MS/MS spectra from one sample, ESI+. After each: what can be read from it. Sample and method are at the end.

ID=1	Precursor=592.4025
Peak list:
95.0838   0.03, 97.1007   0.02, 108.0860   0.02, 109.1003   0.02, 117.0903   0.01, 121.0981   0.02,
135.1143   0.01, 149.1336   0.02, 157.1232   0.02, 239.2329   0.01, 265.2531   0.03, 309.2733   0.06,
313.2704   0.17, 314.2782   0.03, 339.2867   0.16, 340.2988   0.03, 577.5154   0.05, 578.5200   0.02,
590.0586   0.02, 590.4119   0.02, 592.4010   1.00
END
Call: Fragments with one fitting formula: 149.1336 C11H17+, 97.1007 C7H13+. Retention time: 11.0 min.

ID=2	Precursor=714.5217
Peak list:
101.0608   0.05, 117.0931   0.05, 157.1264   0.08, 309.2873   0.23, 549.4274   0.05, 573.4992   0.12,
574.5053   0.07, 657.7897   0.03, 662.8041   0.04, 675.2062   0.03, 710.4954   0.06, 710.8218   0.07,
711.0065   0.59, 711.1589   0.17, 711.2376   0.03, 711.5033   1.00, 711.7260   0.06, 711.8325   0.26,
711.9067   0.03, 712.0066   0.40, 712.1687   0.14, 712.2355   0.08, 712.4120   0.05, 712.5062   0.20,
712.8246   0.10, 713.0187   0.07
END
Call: Mass differences fit C2H8NO4P to 573.4992. Fragments with one fitting formula: 101.0608 C5H9O2+. Retention time: 11.3 min.

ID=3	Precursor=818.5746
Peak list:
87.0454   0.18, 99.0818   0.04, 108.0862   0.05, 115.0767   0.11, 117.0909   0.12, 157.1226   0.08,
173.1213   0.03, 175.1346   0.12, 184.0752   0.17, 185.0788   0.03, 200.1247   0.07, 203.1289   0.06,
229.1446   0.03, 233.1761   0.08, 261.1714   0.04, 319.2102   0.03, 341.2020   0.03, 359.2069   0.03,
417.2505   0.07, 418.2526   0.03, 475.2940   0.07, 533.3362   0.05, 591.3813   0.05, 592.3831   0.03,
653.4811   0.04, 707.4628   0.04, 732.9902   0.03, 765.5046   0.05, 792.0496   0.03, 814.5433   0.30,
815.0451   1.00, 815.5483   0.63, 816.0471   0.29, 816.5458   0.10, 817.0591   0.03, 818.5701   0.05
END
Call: Fragments with one fitting formula: 115.0767 C6H11O2+, 87.0454 C4H7O2+. Retention time: 10.6 min.

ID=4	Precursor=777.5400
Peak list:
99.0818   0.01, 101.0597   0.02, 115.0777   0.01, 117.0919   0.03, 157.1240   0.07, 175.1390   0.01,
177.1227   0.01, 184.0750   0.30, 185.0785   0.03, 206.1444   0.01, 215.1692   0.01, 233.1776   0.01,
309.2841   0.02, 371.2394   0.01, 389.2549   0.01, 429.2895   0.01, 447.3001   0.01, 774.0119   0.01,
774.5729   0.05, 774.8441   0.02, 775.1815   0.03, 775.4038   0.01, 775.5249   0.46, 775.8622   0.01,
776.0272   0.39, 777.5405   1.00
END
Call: Fragments with one fitting formula: 157.1240 C9H17O2+, 117.0919 C6H13O2+. Retention time: 10.9 min.

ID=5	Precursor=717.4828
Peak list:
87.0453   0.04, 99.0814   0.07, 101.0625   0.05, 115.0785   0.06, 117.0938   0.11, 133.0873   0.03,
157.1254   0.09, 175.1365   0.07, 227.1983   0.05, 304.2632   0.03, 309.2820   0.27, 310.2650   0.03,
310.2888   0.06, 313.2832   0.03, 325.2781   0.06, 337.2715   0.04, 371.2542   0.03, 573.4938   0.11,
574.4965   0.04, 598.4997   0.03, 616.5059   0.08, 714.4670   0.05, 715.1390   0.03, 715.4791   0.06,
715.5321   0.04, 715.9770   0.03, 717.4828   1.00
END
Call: Fragments with one fitting formula: 99.0814 C6H11O+, 87.0453 C4H7O2+. Retention time: 10.6 min.

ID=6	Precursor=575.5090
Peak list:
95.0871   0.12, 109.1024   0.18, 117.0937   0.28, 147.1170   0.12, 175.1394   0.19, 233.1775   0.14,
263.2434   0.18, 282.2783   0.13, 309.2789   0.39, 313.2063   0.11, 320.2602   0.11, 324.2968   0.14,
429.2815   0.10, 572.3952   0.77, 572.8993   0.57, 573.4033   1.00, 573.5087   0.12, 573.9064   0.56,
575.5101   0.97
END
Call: Tentative composition C37H67O4+. This scan alone may not settle the call. Some main peaks are unassigned, so the spectrum may be mixed. Retention time: 10.6 min.

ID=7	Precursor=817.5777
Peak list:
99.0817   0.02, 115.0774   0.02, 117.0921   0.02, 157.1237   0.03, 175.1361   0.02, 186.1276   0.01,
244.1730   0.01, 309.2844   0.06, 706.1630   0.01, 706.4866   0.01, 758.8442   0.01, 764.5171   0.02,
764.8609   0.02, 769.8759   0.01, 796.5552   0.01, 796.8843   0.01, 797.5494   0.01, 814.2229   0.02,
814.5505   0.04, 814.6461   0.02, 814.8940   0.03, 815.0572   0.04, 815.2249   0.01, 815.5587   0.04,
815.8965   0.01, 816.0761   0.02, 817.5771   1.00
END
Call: Fragments with one fitting formula: 157.1237 C9H17O2+, 117.0921 C6H13O2+, 99.0817 C6H11O+. Retention time: 12.4 min.

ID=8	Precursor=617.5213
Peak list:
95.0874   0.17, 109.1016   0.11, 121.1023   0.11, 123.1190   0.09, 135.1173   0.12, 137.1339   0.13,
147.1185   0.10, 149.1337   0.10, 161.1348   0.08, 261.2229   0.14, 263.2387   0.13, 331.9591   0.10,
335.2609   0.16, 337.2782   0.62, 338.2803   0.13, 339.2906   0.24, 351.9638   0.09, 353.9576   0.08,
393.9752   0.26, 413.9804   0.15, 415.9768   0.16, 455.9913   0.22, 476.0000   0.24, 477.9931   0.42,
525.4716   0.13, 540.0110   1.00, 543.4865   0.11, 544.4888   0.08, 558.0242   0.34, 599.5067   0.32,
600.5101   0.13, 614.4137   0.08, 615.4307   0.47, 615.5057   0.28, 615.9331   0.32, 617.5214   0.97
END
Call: Fragments with one fitting formula: 149.1337 C11H17+, 137.1339 C10H17+, 135.1173 C10H15+, 121.1023 C9H13+, 109.1016 C8H13+. Retention time: 10.8 min.

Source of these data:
Source given for the study: food metagenome
Mass spectrometer: maXis
Material: food
Method: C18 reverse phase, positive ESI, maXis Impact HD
Extract: ethanol-water
Data set: GFOP - Food - Plate1-26;28
